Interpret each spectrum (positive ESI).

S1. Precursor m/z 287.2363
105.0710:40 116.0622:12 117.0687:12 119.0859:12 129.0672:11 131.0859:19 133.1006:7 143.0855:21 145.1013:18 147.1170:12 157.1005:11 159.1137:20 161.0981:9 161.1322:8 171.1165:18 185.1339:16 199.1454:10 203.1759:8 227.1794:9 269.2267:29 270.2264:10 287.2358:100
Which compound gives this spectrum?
Ion formula C20H31O+; adduct and structure open. Retention time: 7.6 min.
Peak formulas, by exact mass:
116.0622 C9H8+•
117.0687 C9H9+ (loss of C11H22O)
119.0859 C9H11+ (loss of C11H20O)
131.0859 C10H11+ (loss of C10H20O)
133.1006 C10H13+ (loss of C10H18O)
143.0855 C11H11+ (loss of C9H20O)
145.1013 C11H13+ (loss of C9H18O)
147.1170 C11H15+ (loss of C9H16O)
157.1005 C12H13+ (loss of C8H18O)
161.1322 C12H17+ (loss of C8H14O)
171.1165 C13H15+ (loss of C7H16O)
227.1794 C17H23+ (loss of C3H8O)
269.2267 C20H29+ (loss of H2O)
287.2358 C20H31O+ (precursor)
Chance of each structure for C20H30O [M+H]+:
Dehydroabietinol, CC(C)c1ccc2c(c1)CCC1C(C)(CO)CCCC21C 7%
something else 93%

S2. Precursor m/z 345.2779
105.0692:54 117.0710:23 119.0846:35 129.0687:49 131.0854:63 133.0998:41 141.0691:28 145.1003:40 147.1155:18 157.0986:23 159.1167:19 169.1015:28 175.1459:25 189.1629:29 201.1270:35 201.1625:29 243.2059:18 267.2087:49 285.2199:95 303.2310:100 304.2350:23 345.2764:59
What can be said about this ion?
Ion formula probably C23H37O2+. Retention time: 7.9 min.
Peak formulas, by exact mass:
105.0692 C8H9+
119.0846 C9H11+
129.0687 C10H9+
131.0854 C10H11+
133.0998 C10H13+
141.0691 C11H9+
145.1003 C11H13+
147.1155 C11H15+ (loss of C12H22O2)
159.1167 C12H15+ (loss of C11H22O2)
169.1015 C13H13+ (loss of C10H24O2)
189.1629 C14H21+ (loss of C9H16O2)
201.1270 C14H17O+ (loss of C9H20O)
201.1625 C15H21+ (loss of C8H16O2)
267.2087 C20H27+ (loss of C3H10O2)
285.2199 C20H29O+ (loss of C3H8O)
303.2310 C20H31O2+ (loss of C3H6)
345.2764 C23H37O2+ (precursor)

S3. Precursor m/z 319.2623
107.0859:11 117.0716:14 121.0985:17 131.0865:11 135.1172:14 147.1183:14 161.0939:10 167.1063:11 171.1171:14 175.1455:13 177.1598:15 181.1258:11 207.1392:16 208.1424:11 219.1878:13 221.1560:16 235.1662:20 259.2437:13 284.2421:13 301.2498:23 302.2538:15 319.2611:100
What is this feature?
Ion formula C21H35O2+; adduct and structure open. Retention time: 8.1 min.

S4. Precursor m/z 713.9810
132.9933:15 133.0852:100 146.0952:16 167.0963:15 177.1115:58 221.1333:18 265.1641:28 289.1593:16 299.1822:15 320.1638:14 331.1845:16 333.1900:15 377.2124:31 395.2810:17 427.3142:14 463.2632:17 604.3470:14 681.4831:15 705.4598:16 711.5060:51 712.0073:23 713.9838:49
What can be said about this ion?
Fragments with one fitting formula: 146.0952 C10H12N+. Retention time: 8.1 min.

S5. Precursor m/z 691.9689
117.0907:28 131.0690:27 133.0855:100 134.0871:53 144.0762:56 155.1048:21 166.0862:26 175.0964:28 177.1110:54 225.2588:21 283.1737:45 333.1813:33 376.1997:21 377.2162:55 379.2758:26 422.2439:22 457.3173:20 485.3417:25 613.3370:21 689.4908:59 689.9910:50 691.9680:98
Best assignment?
Fragments with one fitting formula: 144.0762 C5H10N3O2+, 133.0855 C6H13O3+, 117.0907 C6H13O2+. Commonly read as 133.0855 (polyethylene glycol unit), though other structures fit. Retention time: 8.2 min.

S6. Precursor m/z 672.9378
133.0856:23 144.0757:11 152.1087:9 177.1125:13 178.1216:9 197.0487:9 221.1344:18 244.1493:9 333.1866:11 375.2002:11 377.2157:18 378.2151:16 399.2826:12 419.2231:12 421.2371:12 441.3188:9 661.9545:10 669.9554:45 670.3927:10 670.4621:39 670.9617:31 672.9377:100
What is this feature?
Fragments with one fitting formula: 144.0757 C5H10N3O2+, 133.0856 C6H13O3+. Commonly read as 133.0856 (polyethylene glycol unit), though other structures fit. Retention time: 8.2 min.

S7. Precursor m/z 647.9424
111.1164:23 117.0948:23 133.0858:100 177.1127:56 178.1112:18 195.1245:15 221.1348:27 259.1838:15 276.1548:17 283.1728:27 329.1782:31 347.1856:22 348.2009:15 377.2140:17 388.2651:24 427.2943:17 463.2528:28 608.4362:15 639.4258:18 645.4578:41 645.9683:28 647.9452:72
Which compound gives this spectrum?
Fragments with one fitting formula: 133.0858 C6H13O3+, 111.1164 C8H15+. Commonly read as 133.0858 (polyethylene glycol unit), though other structures fit. Retention time: 8.2 min.

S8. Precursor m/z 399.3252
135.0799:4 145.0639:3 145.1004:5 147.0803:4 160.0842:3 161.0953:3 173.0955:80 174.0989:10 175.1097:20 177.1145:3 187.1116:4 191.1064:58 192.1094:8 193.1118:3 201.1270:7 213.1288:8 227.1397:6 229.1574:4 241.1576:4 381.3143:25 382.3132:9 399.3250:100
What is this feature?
C27H43O2+; most likely C27H42O2 as [M+H]+. No structure assigned. Retention time: 8.2 min.
Peak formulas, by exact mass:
135.0799 C9H11O+
145.1004 C11H13+
147.0803 C10H11O+
173.0955 C12H13O+
187.1116 C13H15O+
191.1064 C12H15O2+
201.1270 C14H17O+ (loss of C13H26O)
229.1574 C16H21O+ (loss of C11H22O)
241.1576 C17H21O+ (loss of C10H22O)
381.3143 C27H41O+ (loss of H2O)
399.3250 C27H43O2+ (precursor)
Chance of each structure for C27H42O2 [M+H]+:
CC(C)CCCC(C)C1CCC2C3=C(CCC21C)C1(C)CCC(O)CC1=CC3=O 44%
CC1=C(C=CC2=CCCC3(C)C2CCC3C(C)CCCC(C)C)CC(O)CC1=O 6%
something else 50%

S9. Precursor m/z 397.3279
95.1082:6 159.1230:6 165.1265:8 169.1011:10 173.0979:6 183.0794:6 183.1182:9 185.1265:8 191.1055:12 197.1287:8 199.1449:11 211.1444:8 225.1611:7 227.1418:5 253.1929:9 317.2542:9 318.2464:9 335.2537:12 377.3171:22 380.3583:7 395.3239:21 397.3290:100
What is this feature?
Fragments with one fitting formula: 169.1011 C13H13+, 159.1230 C6H15N4O+. Retention time: 8.5 min.

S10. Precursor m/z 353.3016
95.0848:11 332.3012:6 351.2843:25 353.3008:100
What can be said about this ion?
Ion formula probably C20H42NaO3+. Retention time: 8.5 min.

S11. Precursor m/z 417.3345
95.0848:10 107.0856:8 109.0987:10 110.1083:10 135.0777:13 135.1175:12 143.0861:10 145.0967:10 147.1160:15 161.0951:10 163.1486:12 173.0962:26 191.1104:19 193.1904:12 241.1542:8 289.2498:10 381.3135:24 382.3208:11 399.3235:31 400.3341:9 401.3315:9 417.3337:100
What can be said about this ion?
Ion formula C27H45O3+; adduct and structure open. Retention time: 8.8 min.

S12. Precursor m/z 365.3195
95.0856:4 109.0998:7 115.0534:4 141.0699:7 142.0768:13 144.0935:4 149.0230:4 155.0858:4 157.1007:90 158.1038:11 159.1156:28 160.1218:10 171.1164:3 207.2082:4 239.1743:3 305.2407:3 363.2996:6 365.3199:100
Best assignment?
Ion formula probably C27H41+. Retention time: 8.8 min.
Peak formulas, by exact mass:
95.0856 C7H11+
109.0998 C8H13+
115.0534 C9H7+
141.0699 C11H9+
142.0768 C11H10+•
157.1007 C12H13+
159.1156 C12H15+
365.3199 C27H41+ (precursor)

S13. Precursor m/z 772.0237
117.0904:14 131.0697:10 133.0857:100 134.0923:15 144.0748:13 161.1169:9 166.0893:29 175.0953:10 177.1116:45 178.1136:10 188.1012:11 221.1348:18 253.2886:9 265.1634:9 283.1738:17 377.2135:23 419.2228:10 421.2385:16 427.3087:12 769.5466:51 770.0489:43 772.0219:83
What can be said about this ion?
Fragments with one fitting formula: 161.1169 C8H17O3+, 133.0857 C6H13O3+. Commonly read as 133.0857 (polyethylene glycol unit), though other structures fit. Retention time: 8.9 min.

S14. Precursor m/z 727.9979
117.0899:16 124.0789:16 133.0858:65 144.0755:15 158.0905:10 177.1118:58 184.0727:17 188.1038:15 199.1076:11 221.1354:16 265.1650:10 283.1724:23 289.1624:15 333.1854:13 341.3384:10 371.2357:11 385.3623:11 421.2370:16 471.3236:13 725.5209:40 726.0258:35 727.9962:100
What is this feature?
Fragments with one fitting formula: 144.0755 C5H10N3O2+, 133.0858 C6H13O3+. Commonly read as 133.0858 (polyethylene glycol unit), though other structures fit. Retention time: 9.0 min.

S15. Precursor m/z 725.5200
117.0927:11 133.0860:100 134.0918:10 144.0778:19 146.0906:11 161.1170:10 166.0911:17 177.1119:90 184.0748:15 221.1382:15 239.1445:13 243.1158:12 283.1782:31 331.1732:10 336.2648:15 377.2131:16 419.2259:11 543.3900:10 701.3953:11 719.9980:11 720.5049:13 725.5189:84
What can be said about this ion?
Fragments with one fitting formula: 161.1170 C8H17O3+, 133.0860 C6H13O3+. Commonly read as 133.0860 (polyethylene glycol unit), though other structures fit. Retention time: 9.0 min.

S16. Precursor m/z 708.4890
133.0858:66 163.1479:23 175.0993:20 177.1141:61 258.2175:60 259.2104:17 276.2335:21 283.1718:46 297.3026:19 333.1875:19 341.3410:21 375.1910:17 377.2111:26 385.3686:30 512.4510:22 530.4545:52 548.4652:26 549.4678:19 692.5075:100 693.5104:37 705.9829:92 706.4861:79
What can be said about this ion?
Fragments with one fitting formula: 163.1479 C12H19+, 133.0858 C6H13O3+. Commonly read as 133.0858 (polyethylene glycol unit), though other structures fit. Retention time: 9.0 min.

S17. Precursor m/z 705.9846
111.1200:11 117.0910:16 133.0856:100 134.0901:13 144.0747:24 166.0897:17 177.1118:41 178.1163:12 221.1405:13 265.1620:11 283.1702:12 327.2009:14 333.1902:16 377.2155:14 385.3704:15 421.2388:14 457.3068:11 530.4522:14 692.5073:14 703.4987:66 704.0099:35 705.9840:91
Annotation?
Fragments with one fitting formula: 133.0856 C6H13O3+, 117.0910 C6H13O2+. Commonly read as 133.0856 (polyethylene glycol unit), though other structures fit. Retention time: 9.0 min.

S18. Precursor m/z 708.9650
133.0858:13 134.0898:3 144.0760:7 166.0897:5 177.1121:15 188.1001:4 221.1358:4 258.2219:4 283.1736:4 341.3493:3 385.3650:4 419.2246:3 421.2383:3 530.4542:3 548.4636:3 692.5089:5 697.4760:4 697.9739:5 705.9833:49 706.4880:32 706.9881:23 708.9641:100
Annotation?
Fragments with one fitting formula: 144.0760 C5H10N3O2+, 133.0858 C6H13O3+. Commonly read as 133.0858 (polyethylene glycol unit), though other structures fit. Retention time: 9.0 min.

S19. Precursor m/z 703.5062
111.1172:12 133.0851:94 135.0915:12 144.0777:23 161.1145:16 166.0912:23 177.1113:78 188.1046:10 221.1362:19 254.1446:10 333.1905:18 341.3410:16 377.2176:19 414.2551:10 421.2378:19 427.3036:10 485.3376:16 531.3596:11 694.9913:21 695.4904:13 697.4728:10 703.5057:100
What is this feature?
Fragments with one fitting formula: 135.0915 C8H11N2+, 111.1172 C8H15+. Retention time: 9.0 min.

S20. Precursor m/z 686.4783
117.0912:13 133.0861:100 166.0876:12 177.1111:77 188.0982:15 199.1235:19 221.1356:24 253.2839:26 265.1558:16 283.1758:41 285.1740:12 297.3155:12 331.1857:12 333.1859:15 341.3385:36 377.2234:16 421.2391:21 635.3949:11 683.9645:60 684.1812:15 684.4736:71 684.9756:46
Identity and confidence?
Fragments with one fitting formula: 133.0861 C6H13O3+, 117.0912 C6H13O2+. Commonly read as 133.0861 (polyethylene glycol unit), though other structures fit. Retention time: 9.0 min.

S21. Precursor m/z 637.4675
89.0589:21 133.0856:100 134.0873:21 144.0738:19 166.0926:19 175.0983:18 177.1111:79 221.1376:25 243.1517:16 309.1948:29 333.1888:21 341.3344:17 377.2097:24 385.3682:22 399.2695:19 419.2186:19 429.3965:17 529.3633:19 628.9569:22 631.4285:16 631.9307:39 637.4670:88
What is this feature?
Fragments with one fitting formula: 133.0856 C6H13O3+, 89.0589 C4H9O2+. Commonly read as 133.0856 (polyethylene glycol unit), 89.0589 (polyethylene glycol unit), though other structures fit. Retention time: 9.1 min.

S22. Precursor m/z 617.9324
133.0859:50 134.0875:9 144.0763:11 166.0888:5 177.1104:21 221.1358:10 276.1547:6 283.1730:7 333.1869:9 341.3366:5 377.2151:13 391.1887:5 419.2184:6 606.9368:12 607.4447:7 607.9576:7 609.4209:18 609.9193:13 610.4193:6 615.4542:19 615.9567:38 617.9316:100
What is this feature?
Fragments with one fitting formula: 144.0763 C5H10N3O2+, 133.0859 C6H13O3+. Commonly read as 133.0859 (polyethylene glycol unit), though other structures fit. Retention time: 9.1 min.

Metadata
Sample origin: Alcyonacea (coral)
MS platform: maXis 4G
Preparation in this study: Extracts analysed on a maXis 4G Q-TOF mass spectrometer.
Study design: Extracts of coral samples and some cyanobacterial collections were profiled by LC-MS/MS for a GNPS molecular networking survey.
Method: maXis 4G, LC-MS/MS
Material: coral extract
Dataset: SIO coral
